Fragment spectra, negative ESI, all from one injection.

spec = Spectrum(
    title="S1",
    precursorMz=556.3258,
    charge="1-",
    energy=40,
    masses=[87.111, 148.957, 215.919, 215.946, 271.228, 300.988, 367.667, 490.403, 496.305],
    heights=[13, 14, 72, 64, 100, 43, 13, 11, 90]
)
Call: Composition C25H51NO10P-; not identified further. A better scan would help confirm this. The spectrum may be mixed. Retention 7.5 min.

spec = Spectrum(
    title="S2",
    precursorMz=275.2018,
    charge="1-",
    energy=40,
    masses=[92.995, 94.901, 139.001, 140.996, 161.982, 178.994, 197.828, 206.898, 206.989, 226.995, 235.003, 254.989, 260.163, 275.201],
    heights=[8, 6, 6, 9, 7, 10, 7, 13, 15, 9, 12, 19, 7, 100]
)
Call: Composition C18H27O2-; not identified further. Another ion of the same compound would help confirm this. Retention 7.4 min.

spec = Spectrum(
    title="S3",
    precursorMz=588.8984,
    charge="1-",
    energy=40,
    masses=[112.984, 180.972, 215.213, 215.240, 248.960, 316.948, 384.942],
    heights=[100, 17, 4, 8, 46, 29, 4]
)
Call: Reads as inorganic or metal-containing ion. Retention 7.5 min.

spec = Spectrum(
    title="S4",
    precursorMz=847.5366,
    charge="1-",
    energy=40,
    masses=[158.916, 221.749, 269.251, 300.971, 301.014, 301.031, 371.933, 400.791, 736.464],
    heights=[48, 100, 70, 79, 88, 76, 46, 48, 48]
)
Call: Tentative composition C44H80O13P-. A better scan would help confirm this. Much of the strong signal is not assigned to this ion. Retention 7.5 min.

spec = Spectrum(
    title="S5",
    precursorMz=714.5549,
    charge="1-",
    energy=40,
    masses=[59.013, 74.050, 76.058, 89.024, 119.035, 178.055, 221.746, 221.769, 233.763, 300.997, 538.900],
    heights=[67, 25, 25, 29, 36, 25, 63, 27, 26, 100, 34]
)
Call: Composition C40H76NO9-; not identified further. A better scan would help confirm this. Retention 7.5 min.

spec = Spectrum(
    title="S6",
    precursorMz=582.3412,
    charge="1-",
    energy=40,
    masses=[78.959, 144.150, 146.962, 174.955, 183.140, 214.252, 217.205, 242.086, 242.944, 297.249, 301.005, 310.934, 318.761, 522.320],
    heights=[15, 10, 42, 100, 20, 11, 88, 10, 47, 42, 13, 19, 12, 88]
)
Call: Tentative composition C27H53NO10P-. The call may need more than this one scan. The spectrum may be mixed. Retention 7.5 min.

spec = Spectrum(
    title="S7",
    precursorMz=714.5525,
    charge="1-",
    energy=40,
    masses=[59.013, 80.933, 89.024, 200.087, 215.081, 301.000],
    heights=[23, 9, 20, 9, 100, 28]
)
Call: Composition C40H76NO9-; not identified further. A better scan would help confirm this. Retention 7.5 min.

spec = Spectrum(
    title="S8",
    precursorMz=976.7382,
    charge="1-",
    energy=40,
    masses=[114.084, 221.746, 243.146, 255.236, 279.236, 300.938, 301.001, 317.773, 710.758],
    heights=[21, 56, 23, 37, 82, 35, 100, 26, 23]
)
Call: Tentative composition C57H103NO9P-. Much of the strong signal is not assigned to this ion. Retention 7.4 min.

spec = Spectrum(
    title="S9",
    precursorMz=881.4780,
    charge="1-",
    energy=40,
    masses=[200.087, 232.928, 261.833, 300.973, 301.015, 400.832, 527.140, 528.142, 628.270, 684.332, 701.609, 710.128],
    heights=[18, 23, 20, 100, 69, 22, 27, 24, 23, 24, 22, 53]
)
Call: Tentative composition C44H73F3O12P-. Another ion of the same compound would help confirm this. Retention 7.5 min.

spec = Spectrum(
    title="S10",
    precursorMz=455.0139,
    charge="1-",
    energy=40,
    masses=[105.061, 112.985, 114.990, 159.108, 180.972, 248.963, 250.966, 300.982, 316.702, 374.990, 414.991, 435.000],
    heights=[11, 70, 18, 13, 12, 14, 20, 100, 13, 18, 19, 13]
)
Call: Reads as inorganic or metal-containing ion. The spectrum may be mixed. Retention 7.4 min.

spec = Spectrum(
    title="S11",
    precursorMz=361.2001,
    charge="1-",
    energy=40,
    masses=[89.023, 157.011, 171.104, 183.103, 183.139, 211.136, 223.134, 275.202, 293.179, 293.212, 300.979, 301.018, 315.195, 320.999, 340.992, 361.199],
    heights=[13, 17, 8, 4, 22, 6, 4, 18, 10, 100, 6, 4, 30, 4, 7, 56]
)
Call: Tentative composition C19H30NaO5-. Another ion of the same compound would help confirm this. Retention 7.5 min.

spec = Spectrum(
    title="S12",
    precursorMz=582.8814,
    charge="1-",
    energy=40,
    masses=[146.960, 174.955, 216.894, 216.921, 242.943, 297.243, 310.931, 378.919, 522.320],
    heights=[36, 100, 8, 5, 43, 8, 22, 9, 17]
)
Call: Reads as inorganic or metal-containing ion. Retention 7.5 min.

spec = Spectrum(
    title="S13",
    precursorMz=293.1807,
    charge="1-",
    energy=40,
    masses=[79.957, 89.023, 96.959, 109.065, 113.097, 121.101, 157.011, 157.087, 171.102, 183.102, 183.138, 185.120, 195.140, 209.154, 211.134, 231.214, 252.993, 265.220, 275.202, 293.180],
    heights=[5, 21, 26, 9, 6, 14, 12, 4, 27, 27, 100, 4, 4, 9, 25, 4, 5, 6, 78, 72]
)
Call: Formula: undetermined. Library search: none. The spectrum may be mixed. Retention 7.5 min.

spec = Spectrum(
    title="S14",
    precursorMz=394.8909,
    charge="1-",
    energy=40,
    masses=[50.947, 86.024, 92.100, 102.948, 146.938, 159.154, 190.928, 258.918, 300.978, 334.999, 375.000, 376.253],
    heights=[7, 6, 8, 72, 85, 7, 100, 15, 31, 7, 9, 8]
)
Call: Reads as inorganic or metal-containing ion. Retention 7.4 min.

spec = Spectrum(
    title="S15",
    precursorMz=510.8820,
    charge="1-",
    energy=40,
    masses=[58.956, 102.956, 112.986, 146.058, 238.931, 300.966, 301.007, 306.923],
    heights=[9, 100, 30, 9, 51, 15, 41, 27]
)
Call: Reads as inorganic or metal-containing ion. Retention 7.5 min.

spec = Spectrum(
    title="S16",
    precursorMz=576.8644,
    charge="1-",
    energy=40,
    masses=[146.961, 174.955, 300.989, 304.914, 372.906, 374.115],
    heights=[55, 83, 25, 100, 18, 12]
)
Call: Reads as inorganic or metal-containing ion. The spectrum may be mixed. Retention 7.4 min.

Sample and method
Organism or sample type: Triticum aestivum
Instrument: Thermo Q Exactive HF-X Orbitrap
Preparation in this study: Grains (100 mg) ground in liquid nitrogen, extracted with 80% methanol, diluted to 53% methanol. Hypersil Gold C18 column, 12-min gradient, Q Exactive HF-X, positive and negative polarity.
Sample: strain: Zhoumai 22; extract: 80% methanol; material: grain; method: negative polarity, C18; cultivar: ZM22
Dataset: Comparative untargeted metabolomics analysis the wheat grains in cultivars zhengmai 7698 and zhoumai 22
